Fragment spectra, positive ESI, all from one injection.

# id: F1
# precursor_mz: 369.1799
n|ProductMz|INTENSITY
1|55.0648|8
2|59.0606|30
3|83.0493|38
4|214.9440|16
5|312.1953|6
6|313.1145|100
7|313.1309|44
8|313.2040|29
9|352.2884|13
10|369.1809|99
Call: Best ion formula, uncertain: C21H25N2O4+. It comes off at 0.9 min.

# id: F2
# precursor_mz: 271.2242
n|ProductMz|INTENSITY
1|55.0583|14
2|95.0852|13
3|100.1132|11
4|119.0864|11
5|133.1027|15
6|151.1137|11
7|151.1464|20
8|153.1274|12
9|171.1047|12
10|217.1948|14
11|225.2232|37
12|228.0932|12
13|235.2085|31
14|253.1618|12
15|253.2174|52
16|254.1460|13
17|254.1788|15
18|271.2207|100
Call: Precursor loses 3 H2O to 217.1948. It comes off at 0.8 min.

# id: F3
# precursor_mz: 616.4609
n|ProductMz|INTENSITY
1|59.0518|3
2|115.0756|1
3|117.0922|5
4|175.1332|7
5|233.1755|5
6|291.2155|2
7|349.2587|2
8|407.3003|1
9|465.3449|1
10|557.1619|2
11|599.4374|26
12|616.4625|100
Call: [M+NH4]+ of C30H62O11; best candidate, uncertain: PPG (10), CC(O)COC(C)COC(C)COC(C)COC(C)COC(C)COC(C)COC(C)COC(C)COC(C)CO. Class: Organooxygen compounds. It comes off at 0.8 min.
Peaks: 117.0922 = C6H13O2+ | 175.1332 = C9H19O3+ | 233.1755 = C12H25O4+ | 291.2155 = C15H31O5+ | 599.4374 = C30H63O11+ | 616.4625 = C30H66NO11+ (precursor)
Ranked candidates for C30H62O11 [M+NH4]+: PPG (10), CC(O)COC(C)COC(C)COC(C)COC(C)COC(C)COC(C)COC(C)COC(C)COC(C)CO: 0.67 | CC(O)COC(C)COC(C)COC(C)COC(C)COCC(C)OCC(C)OCC(C)OCC(C)OCC(C)O: 0.11 | something else: 0.22

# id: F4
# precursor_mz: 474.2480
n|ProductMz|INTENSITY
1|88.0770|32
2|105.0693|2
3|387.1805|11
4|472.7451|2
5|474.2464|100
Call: Ranked ion formulas (unconfirmed): C26H36NO7+, score 0.58. Under C26H36NO7+: assigned ions: 387.1805 C22H27O6+, 105.0693 C8H9+, 88.0770 C4H10NO+. It comes off at 0.5 min.

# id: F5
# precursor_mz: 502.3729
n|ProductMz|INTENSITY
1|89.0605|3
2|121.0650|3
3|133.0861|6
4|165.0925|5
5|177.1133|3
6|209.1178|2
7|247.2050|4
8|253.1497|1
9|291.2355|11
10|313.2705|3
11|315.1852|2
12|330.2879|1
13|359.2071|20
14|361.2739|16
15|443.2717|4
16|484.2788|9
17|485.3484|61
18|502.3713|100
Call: Ion C27H52NO7+, likely [M+NH4]+ of C27H48O7; structure open. Class: Benzene and substituted derivatives. It comes off at 1.5 min.
Peaks: 121.0650 = C8H9O+ | 165.0925 = C10H13O2+ | 247.2050 = C17H27O+ | 359.2071 = C18H31O7+ | 485.3484 = C27H49O7+ | 502.3713 = C27H52NO7+ (precursor)
Ranked candidates for C27H48O7 [M+NH4]+: CCCCCCC(C)(C)c1ccc(OCCOCCOCCOCCOCCOCCO)cc1: 0.13 | CCCCCCCCCc1ccc(OCCOCCOCCOCCOCCOCCO)cc1: 0.12 | something else: 0.75

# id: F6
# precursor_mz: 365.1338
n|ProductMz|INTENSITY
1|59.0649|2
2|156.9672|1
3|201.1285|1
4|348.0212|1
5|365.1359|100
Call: Best ion formula, uncertain: C20H22NaO5+. This ion alone may not settle the call. It comes off at 1.1 min.

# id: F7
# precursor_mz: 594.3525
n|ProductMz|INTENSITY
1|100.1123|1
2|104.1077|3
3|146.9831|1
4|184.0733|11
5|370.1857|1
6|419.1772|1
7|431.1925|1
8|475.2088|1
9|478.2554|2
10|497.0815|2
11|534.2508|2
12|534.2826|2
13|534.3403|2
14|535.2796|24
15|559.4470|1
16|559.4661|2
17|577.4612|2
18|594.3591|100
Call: Probably LPC 22:4, C30H54NO7P, as [M+Na]+. It comes off at 1.9 min.
Peaks: 100.1123 = C6H14N+ | 104.1077 = C5H14NO+ | 535.2796 = C27H45NaO7P+ | 594.3591 = C30H54NNaO7P+ (precursor)

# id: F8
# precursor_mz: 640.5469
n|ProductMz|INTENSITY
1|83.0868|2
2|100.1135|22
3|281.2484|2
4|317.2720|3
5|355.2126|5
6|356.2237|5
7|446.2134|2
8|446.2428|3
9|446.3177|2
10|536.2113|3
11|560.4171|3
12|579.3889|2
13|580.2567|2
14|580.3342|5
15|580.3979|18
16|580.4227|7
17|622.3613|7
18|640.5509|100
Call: Fragments with one fitting formula: 100.1135 C6H14N+, 83.0868 C6H11+. It comes off at 1.9 min.

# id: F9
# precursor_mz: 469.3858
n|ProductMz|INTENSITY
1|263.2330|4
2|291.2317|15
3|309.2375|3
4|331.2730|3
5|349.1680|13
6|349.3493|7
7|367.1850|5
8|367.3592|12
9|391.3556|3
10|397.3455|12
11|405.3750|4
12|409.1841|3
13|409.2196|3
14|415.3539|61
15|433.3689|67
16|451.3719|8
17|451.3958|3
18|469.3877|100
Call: Precursor loses 2 H2O to 433.3689. It comes off at 1.6 min.

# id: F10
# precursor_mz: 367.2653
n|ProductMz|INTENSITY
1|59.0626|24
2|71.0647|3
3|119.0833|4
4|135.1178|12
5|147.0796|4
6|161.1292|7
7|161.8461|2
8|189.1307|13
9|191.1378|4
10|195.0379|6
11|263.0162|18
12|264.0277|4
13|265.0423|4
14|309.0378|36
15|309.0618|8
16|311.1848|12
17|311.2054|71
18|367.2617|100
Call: Precursor loses C4H8 to 311.2054. Fragments with one fitting formula: 135.1178 C10H15+. It comes off at 1.1 min.

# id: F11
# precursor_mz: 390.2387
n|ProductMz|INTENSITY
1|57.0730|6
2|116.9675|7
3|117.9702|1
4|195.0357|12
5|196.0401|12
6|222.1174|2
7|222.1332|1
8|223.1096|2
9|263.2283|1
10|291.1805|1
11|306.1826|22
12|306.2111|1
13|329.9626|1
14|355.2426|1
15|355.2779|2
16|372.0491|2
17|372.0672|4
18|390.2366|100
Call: Ranked ion formulas (unconfirmed): C19H37NO5P+, score 0.11. It comes off at 1.2 min.

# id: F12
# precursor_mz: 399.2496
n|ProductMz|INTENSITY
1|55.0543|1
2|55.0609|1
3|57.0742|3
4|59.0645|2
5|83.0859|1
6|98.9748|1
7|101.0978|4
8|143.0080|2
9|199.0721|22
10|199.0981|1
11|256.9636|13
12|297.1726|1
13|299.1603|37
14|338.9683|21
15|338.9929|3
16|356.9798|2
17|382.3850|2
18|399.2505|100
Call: The ion is C18H40O7P+. This scan alone may not settle the call. It comes off at 1.2 min.

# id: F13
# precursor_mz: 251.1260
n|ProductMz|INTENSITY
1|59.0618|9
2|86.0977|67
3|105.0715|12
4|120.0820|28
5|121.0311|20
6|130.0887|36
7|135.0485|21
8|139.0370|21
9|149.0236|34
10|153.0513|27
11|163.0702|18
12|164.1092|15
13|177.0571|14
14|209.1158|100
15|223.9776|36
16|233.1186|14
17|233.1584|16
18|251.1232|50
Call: Precursor loses C2H2O to 209.1158. Fragments with one fitting formula: 120.0820 C8H10N+, 86.0977 C5H12N+. It comes off at 0.5 min.

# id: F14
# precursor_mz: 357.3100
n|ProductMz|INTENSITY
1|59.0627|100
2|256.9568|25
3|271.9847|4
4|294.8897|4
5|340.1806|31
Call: The ion is C20H41N2O3+. This ion alone may not settle the call. Much of the strong signal is not assigned to this ion. It comes off at 1.1 min.

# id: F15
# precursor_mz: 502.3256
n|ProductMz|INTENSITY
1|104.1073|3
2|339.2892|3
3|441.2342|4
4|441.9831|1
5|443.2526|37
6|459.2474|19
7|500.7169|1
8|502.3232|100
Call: Precursor loses C3H9N to 443.2526. Fragments with one fitting formula: 104.1073 C5H14NO+. It comes off at 2.0 min.

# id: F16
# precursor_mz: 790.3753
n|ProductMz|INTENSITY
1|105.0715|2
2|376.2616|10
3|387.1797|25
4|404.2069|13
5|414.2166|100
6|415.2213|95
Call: Best ion formula, uncertain: C44H56NO12+. This ion alone may not settle the call. It comes off at 0.6 min.
Peaks: 376.2616 = C23H36O4+• | 387.1797 = C22H27O6+ | 404.2069 = C22H30NO6+

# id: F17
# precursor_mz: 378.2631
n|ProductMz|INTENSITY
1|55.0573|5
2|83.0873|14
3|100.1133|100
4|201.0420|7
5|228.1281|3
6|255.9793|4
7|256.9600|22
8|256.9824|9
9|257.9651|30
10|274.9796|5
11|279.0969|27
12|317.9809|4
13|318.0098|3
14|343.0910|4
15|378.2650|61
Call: Ion C22H36NO4+, likely [M+H]+ of C22H35NO4; structure open. Class: Benzene and substituted derivatives. This scan alone may not settle the call. It comes off at 1.2 min.
Peaks: 100.1133 = C6H14N+ | 378.2650 = C22H36NO4+ (precursor)
Ranked candidates for C22H35NO4 [M+H]+: CCCCCCCCOC(=O)c1ccccc1C(=O)OCCN(CC)CC: 0.14 | something else: 0.86

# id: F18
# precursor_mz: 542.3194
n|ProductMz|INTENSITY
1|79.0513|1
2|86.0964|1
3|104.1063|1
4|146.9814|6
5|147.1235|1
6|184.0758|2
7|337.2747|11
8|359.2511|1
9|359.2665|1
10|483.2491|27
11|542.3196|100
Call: Ion C26H50NNaO7P+, likely [M+Na]+ of C26H50NO7P; structure open. Class: Glycerophospholipids. It comes off at 1.2 min.
Peaks: 146.9814 = C2H5NaO4P+ | 184.0758 = C12H10NO+ | 483.2491 = C23H41NaO7P+ | 542.3196 = C26H50NNaO7P+ (precursor)

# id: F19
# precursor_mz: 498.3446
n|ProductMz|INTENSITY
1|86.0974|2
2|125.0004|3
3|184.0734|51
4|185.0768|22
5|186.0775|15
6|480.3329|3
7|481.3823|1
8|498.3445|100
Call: Best ion formula, uncertain: C24H51NO7P+. What was isolated is the M+2 isotope of that ion. It comes off at 1.5 min.

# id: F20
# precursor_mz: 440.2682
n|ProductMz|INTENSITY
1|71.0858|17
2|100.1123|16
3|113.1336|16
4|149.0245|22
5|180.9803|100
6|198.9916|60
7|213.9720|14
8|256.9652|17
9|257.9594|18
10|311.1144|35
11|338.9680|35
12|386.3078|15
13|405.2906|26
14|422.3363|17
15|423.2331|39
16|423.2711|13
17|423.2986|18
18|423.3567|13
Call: Best ion formula, uncertain: C20H42NO7S+. It comes off at 0.9 min.

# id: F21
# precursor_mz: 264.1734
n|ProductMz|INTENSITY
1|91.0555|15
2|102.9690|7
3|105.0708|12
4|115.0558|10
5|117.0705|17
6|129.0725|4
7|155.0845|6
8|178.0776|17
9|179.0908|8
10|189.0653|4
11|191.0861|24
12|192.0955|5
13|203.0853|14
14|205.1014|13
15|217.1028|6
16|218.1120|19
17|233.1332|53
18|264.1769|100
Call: Precursor loses CH5N to 233.1332, C3H9N to 205.1014. Fragments with one fitting formula: 117.0705 C9H9+, 105.0708 C8H9+, 91.0555 C7H7+. It comes off at 0.6 min.

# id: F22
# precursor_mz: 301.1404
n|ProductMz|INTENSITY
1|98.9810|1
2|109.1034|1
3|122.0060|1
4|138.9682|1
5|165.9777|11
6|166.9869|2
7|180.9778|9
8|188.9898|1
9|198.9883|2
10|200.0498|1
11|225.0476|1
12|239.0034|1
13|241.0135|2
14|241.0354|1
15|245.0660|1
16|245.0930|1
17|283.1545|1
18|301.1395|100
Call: Best ion formula, uncertain: C16H22NaO4+. It comes off at 1.2 min.

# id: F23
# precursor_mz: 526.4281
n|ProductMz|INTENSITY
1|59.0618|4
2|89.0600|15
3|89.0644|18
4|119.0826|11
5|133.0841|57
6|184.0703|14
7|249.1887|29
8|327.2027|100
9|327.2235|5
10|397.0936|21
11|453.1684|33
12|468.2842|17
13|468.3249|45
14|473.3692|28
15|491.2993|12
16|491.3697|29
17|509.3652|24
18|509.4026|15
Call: Precursor loses NH3 to 509.4026. Fragments with one fitting formula: 89.0600 C4H9O2+. It comes off at 1.1 min.

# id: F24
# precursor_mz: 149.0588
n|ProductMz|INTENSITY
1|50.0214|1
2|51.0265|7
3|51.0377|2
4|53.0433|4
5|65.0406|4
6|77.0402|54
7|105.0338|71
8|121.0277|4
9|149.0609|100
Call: Best ion formula, uncertain: C9H9O2+. This spectrum alone may not be enough to confirm it. It comes off at 0.7 min.
Peaks: 105.0338 = C7H5O+ | 121.0277 = C7H5O2+ | 149.0609 = C9H9O2+ (precursor)
Ranked candidates: 2-Hydroxyethyl benzoate, O=C(OCCO)c1ccccc1 as [M+H-H2O]+: 0.21 | 2-phenyl-1,3-dioxolan-2-ol, OC1(c2ccccc2)OCCO1 as [M+H-H2O]+: 0.03 | Vinyl benzoate, C=COC(=O)c1ccccc1 as [M+H]+: 0.03 | something else: 0.73

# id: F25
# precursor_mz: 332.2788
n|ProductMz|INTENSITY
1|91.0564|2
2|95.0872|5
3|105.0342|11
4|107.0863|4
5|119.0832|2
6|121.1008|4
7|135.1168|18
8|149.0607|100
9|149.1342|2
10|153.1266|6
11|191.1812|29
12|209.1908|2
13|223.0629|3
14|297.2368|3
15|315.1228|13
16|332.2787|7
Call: Best ion formula, uncertain: C18H38NO4+. This scan alone may not settle the call. It comes off at 0.8 min.

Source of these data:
Organism or sample type: Homo sapiens
Study design: Plasma from patients with treatment-resistant depression undergoing electroconvulsive therapy was profiled by untargeted LC-MS. Samples were taken before the first ECT treatment and about 3 weeks later, before the tenth treatment, to look for biomarkers of treatment response.
Material: blood plasma
Method: QTOF positive mode
Clinical group: treatment-resistant depression
Time: about 3 weeks, before tenth ECT
Treatment: electroconvulsive therapy
Project: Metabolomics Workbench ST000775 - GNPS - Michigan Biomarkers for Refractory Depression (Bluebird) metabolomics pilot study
Keywords: Metabolomics Workbench, ST000775, MS analysis
